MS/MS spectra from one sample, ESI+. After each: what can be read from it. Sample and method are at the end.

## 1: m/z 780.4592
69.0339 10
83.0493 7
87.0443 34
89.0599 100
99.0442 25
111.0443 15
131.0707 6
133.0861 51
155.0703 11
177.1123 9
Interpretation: Formula: undetermined. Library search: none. tR 4.3 min.

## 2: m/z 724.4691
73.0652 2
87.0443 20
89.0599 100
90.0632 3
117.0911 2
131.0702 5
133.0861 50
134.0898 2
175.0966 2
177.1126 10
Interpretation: Ion formula probably C32H70NO16+. Estimated probability 0.59. tR 4.3 min.
Peak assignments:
- 177.1126 C8H17O4+
- 133.0861 C6H13O3+
- 131.0702 C6H11O3+
- 89.0599 C4H9O2+
- 87.0443 C4H7O2+
Ranked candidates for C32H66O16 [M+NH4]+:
- OCCOCCOCCOCCOCCOCCOCCOCCCCOCCOCCOCCOCCOCCOCCOCCO (in silico), p=11%
- CCOCCOCCOCCOCCOCCOCCOCCOCCOCCOCCOCCOCCOCCOCCOCCO, p=4%
- not listed, p=85%

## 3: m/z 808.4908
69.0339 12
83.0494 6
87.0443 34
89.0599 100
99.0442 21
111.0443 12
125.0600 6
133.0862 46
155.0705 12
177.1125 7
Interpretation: Formula: undetermined. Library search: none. tR 4.4 min.

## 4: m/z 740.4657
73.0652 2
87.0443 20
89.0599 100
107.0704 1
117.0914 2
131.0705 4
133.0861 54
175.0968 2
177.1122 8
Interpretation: Likely HO-PEG16-OH, OCCOCCOCCOCCOCCOCCOCCOCCOCCOCCOCCOCCOCCOCCOCCOCCO (C32H66O17, [M+NH4]+). Estimated probability 0.84. tR 4.4 min.
Peak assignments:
- 177.1122 C8H17O4+ (*CCOCCOCCOCCO)
- 133.0861 C6H13O3+ (*CCOCCOCCO)
- 89.0599 C4H9O2+ (*CCOCCO)
- 87.0443 C4H7O2+
Ranked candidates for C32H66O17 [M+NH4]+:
- HO-PEG16-OH, OCCOCCOCCOCCOCCOCCOCCOCCOCCOCCOCCOCCOCCOCCOCCOCCO, p=84%
- not listed, p=16%

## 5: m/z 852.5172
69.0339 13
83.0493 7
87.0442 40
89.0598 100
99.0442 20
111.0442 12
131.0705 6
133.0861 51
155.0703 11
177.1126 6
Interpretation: Formula: undetermined. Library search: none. tR 4.5 min.

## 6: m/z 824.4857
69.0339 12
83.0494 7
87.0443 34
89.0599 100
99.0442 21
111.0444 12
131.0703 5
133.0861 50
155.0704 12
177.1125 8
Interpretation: Ion formula probably C36H74NO19+. Estimated probability 0.59. tR 4.5 min.
Peak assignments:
- 177.1125 C8H17O4+
- 155.0704 C8H11O3+
- 133.0861 C6H13O3+
- 131.0703 C6H11O3+
- 111.0444 C6H7O2+
- 99.0442 C5H7O2+
- 89.0599 C4H9O2+
- 87.0443 C4H7O2+
- 83.0494 C5H7O+
- 69.0339 C4H5O+
Ranked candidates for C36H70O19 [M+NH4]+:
- OCCOCCOCCOCCOCCOCCOCCOCCOC1COC2C(OCCOCCOCCOCCOCCOCCOCCO)COC12 (in silico), p=9%
- OCCOCCOCCOCCOCCOCCOCCOCCOCCOC1COC2C(OCCOCCOCCOCCOCCOCCO)COC12 (in silico), p=3%
- not listed, p=88%

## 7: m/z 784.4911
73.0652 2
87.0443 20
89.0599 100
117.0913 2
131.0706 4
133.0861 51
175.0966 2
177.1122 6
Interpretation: Likely HO-PEG17-OH, OCCOCCOCCOCCOCCOCCOCCOCCOCCOCCOCCOCCOCCOCCOCCOCCOCCO (C34H70O18, [M+NH4]+). Estimated probability 0.87. tR 4.5 min.
Peak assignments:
- 177.1122 C8H17O4+ (*CCOCCOCCOCCO)
- 133.0861 C6H13O3+ (*CCOCCOCCO)
- 131.0706 C6H11O3+
- 89.0599 C4H9O2+ (*CCOCCO)
- 87.0443 C4H7O2+
Ranked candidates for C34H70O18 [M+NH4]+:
- HO-PEG17-OH, OCCOCCOCCOCCOCCOCCOCCOCCOCCOCCOCCOCCOCCOCCOCCOCCOCCO, p=87%
- not listed, p=13%

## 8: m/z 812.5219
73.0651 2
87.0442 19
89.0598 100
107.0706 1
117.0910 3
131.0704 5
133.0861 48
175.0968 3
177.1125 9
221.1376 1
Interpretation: Ion C36H78NO18+, likely [M+NH4]+ of C36H74O18; structure open. Estimated probability 0.90. tR 4.5 min.
Peak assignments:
- 177.1125 C8H17O4+
- 133.0861 C6H13O3+
- 131.0704 C6H11O3+
- 89.0598 C4H9O2+
- 87.0442 C4H7O2+
Ranked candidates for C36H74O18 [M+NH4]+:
- CCC(COCCOCCOCCOCCOCCO)(COCCOCCOCCOCCOCCO)COCCOCCOCCOCCOCCO, p=30%
- CCC(COCCOCCOCCOCCO)(COCCOCCOCCOCCO)COCCOCCOCCOCCOCCOCCOCCO (in silico), p=5%
- CCC(CO)(COCCOCCOCCOCCOCCOCCOCCO)COCCOCCOCCOCCOCCOCCOCCOCCO (in silico), p=4%
- not listed, p=61%

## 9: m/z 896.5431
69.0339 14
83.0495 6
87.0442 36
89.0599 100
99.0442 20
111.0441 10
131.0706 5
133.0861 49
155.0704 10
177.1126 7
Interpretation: Formula: undetermined. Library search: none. tR 4.6 min.

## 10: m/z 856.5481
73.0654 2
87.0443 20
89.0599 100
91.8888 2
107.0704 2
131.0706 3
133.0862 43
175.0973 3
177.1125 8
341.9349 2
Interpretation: Ion formula probably C38H82NO19+. Likely class: Organooxygen compounds. Estimated probability 0.66. tR 4.6 min.
Peak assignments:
- 177.1125 C8H17O4+
- 133.0862 C6H13O3+
- 89.0599 C4H9O2+
- 87.0443 C4H7O2+
Ranked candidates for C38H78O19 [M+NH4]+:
- CCC(CO)(COCCOCCOCCOCCOCCOCCOCCOCCO)COCCOCCOCCOCCOCCOCCOCCOCCO (in silico), p=8%
- OCCOCCOCCOCCOCCOCCOCCOCCOCCCCOCCOCCOCCOCCOCCOCCOCCOCCOCCO, p=4%
- not listed, p=88%

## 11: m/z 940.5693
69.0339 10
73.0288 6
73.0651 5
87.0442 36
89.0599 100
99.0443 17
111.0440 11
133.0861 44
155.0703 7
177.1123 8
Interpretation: Formula: undetermined. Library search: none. tR 4.6 min.

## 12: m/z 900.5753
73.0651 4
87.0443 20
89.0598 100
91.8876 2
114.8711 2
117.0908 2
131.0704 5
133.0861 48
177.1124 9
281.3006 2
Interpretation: Ion formula probably C40H86NO20+. Estimated probability 0.51. tR 4.7 min.
Peak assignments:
- 177.1124 C8H17O4+
- 133.0861 C6H13O3+
- 131.0704 C6H11O3+
- 89.0598 C4H9O2+
- 87.0443 C4H7O2+

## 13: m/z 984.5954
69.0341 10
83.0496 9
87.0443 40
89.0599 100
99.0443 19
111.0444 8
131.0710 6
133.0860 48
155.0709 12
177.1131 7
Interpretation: Formula: undetermined. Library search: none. tR 4.8 min.

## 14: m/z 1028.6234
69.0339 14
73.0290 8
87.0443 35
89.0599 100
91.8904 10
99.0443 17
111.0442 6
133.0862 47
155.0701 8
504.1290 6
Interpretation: Formula: undetermined. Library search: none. tR 4.8 min.

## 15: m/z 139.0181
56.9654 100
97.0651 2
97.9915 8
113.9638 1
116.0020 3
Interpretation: Reads as calcium adduct ion (CaC4H7N2O+). A better scan would help confirm this. Estimated probability 0.90. tR 5.6 min.

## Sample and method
Species: Mus musculus
Instrument: Q Exactive
Preparation in this study: Microflow LC on a Q Exactive.
Study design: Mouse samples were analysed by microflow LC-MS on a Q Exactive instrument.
Method: microflow LC, Q Exactive
Dataset: 07192021 samples QE data
MassIVE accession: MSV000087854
